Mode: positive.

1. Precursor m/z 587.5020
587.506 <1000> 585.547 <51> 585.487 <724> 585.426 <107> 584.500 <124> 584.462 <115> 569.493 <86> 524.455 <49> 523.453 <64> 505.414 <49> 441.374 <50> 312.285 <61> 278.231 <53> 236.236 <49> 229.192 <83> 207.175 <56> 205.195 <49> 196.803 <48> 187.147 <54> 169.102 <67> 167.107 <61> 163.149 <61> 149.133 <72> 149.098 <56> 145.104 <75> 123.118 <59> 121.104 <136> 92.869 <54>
Best ion formula, uncertain: C38H67O4+. A better scan would help confirm this. RT = 749 s

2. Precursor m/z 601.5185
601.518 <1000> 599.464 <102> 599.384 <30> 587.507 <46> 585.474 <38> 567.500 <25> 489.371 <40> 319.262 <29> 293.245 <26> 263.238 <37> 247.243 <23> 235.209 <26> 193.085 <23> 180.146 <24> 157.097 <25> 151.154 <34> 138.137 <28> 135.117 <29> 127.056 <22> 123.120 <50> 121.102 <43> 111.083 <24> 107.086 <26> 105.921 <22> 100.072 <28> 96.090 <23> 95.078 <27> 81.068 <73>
Best ion formula, uncertain: C39H69O4+. A better scan would help confirm this. RT = 781 s

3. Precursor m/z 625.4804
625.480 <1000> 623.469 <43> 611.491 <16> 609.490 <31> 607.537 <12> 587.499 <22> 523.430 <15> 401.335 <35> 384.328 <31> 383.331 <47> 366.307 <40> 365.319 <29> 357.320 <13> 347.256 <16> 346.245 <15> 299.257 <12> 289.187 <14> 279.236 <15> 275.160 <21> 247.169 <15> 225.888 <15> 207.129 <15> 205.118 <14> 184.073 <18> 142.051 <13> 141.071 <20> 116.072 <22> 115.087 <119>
Best ion formula, uncertain: C40H65O5+. A better scan would help confirm this. RT = 762 s

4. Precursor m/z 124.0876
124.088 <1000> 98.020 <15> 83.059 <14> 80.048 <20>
Composition C6H10N3+; not identified further. A better scan would help confirm this. RT = 716 s

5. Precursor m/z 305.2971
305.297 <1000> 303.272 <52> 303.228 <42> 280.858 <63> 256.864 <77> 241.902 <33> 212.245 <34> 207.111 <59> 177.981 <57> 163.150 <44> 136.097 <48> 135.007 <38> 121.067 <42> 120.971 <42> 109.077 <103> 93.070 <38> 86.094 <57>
Best ion formula, uncertain: C20H37N2+. A better scan would help confirm this. RT = 728 s

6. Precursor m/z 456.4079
456.407 <1000> [precursor] 454.499 <97> 454.372 <27> 453.497 <36> 439.225 <19> 370.167 <21> 358.885 <18> 356.309 <35> 316.293 <38> 284.266 <64> 283.265 <349> [C18H35O2+] 283.209 <19> 229.243 <19> 222.231 <18> 215.214 <16> 175.153 <27> 174.149 <297> [C9H20NO2+] 158.155 <36> [C9H20NO+] 158.084 <19> [C7H12NO3+] 156.140 <43> [C9H18NO+] 143.124 <88> 142.124 <424> [C8H16NO+] 124.116 <29> 123.120 <27> 121.102 <21> [C9H13+] 119.091 <27> 118.088 <55> [C5H12NO2+] 112.117 <24>
Best ion formula, uncertain: C27H54NO4+. Confidence 0.62. RT = 723 s

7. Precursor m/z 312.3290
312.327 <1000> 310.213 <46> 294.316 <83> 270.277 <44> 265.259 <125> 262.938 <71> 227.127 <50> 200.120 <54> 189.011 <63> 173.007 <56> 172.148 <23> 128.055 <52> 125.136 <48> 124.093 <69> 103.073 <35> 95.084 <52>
Best ion formula, uncertain: C20H42NO+. A better scan would help confirm this. RT = 754 s

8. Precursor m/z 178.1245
178.125 <1000> [precursor] 136.089 <73> 119.052 <80> [C8H7O+ (C3H9N lost)] 109.077 <73> 97.077 <80>
Best ion formula, uncertain: C11H16NO+. A better scan would help confirm this. Confidence 0.87. RT = 771 s

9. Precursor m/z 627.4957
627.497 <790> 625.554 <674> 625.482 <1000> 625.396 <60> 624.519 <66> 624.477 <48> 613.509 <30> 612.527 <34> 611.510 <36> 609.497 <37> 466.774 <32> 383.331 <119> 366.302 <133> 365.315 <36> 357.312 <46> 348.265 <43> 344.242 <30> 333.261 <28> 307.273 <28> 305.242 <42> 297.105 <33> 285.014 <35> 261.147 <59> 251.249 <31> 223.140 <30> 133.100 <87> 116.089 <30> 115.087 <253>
Best ion formula, uncertain: C40H67O5+. A better scan would help confirm this. RT = 774 s

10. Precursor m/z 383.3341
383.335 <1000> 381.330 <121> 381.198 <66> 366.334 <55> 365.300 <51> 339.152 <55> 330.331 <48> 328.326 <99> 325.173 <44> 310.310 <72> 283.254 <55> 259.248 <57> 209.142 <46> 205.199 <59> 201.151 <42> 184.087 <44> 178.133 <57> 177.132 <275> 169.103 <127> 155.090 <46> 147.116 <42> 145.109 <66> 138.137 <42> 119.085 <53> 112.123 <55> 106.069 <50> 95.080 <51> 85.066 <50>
Best ion formula, uncertain: C27H43O+. A better scan would help confirm this. RT = 769 s

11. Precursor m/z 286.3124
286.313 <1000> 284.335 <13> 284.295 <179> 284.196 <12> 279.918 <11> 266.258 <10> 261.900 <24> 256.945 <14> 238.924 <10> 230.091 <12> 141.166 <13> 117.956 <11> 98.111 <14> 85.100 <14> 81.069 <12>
Composition C18H40NO+; not identified further. A better scan would help confirm this. RT = 722 s

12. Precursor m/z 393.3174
393.317 <1000> [precursor] 373.258 <21> 310.073 <46> 270.208 <41> 269.192 <48> 269.158 <28> 268.186 <283> 267.180 <70> 253.159 <77> [C18H21O+] 241.165 <26> 240.184 <22> 228.093 <22> 227.142 <37> [C16H19O+] 224.162 <36> 209.138 <22> 199.112 <24> [C14H15O+] 198.110 <26> 197.139 <21> 186.102 <34> 181.078 <22> 177.032 <28> 170.106 <26> 159.124 <38> 157.102 <24> [C12H13+] 149.023 <25> 125.060 <23> 83.083 <27> 81.069 <31> [C6H9+]
Ion C28H41O+, likely [M+H]+ of C28H40O; structure open. A better scan would help confirm this. Confidence 0.72. RT = 747 s.
Possible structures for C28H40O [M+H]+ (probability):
- Ergosta-4,6,8(14),22-tetraen-3-one, CC(C)C(C)C=CC(C)C1CCC2=C3C=CC4=CC(=O)CCC4(C)C3CCC21C 0.33
- CC(C)C(C)C=CC(C)C1CCC2C3C=CC4=CC(=O)CCC4(C)C3=CCC12C 0.05
- 24-methylenecholesta-4,6,8(14)-trien-3-one, C=C(CCC(C)C1CCC2=C3C=CC4=CC(=O)CCC4(C)C3CCC21C)C(C)C 0.03
- CC(C)C(C)CCC(C)C1CCC2C3=C(C=CC21C)C1(C)CCC(=O)C=C1C=C3 0.03
- none of these 0.56

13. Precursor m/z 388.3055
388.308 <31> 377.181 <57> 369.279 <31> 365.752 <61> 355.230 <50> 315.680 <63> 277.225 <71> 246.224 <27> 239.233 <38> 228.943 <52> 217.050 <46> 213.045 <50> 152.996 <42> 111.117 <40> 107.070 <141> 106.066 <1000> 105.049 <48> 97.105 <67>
Formula candidates: C21H42NO5+ (44% of fragment height). RT = 768 s

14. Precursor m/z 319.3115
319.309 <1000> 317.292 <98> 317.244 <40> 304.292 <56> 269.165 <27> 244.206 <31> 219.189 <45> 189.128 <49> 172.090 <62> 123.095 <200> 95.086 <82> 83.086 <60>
Best ion formula, uncertain: C21H39N2+. A better scan would help confirm this. RT = 747 s

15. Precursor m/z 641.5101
641.515 <1000> [precursor] 639.538 <112> 638.512 <93> 638.483 <109> 638.404 <87> 624.512 <90> 623.502 <489> [C36H67N2O6+ (H2O lost)] 536.461 <336> [C29H62NO7+] 496.419 <98> [C33H54NO2+] 446.429 <87> 418.281 <85> [C21H40NO7+] 399.296 <284> 382.289 <120> 381.270 <109> [C22H37O5+] 312.252 <145> 298.258 <120> [C21H32N+] 295.242 <167> 294.241 <530> [C18H32NO2+] 273.234 <104> [C18H29N2+] 266.254 <271> 237.226 <475> 163.039 <82> [C9H7O3+] 149.134 <145> [C11H17+] 145.059 <232> 143.051 <87> [C10H7O+] 97.100 <85> [C7H13+] 81.076 <109> 76.041 <98> [C2H6NO2+]
[M+H]+ of C36H68N2O7; probably NAGlySer 15:0/16:0, CCCCCCCCCCCCCCC(=O)OC(CCCCCCCC)CCCCCCC(=O)NCC(=O)NC(CO)C(=O)O or a near isomer. Confidence 0.75. RT = 775 s.
Possible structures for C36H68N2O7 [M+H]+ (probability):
- CC(C)CCCCCCCCCCCC(=O)OC(CCCCCCCCCCC(C)C)CC(=O)NCC(=O)NC(CO)C(=O)O 0.21
- NAGlySer 15:0/16:0, CCCCCCCCCCCCCCC(=O)OC(CCCCCCCC)CCCCCCC(=O)NCC(=O)NC(CO)C(=O)O 0.17
- Topostin D (D640), CCCCCCCCCCCCCC(CC(=O)NCC(=O)NC(CO)C(=O)O)OC(=O)CCCCCCCCCCCC(C)C 0.15
- none of these 0.47

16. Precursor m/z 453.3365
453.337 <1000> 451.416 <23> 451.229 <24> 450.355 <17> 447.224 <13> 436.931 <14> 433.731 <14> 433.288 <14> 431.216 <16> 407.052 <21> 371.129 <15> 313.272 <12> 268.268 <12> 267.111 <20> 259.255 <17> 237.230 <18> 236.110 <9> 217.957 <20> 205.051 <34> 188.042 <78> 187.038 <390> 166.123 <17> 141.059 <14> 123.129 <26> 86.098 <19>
Best ion formula, uncertain: C30H45O3+. A better scan would help confirm this. RT = 773 s

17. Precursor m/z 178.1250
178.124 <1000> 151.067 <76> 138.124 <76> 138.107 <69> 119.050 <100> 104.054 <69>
Best ion formula, uncertain: C11H16NO+. A better scan would help confirm this. RT = 723 s

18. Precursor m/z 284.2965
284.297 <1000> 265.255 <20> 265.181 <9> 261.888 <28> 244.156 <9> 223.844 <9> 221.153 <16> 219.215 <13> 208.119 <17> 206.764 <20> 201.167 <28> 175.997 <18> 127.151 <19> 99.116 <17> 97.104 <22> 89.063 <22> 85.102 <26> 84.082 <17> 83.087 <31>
Composition C18H38NO+; not identified further. RT = 717 s

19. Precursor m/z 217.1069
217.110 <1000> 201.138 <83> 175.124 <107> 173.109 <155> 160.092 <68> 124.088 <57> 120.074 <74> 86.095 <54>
Likely inorganic or metal-containing ion. A better scan would help confirm this. Confidence 0.52. RT = 766 s

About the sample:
Species: Mus musculus
Acquired on: maXis
Preparation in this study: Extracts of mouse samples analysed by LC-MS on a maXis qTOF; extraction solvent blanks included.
Genotype: Cd8a knockout
Model: MUP-uPA
Dataset: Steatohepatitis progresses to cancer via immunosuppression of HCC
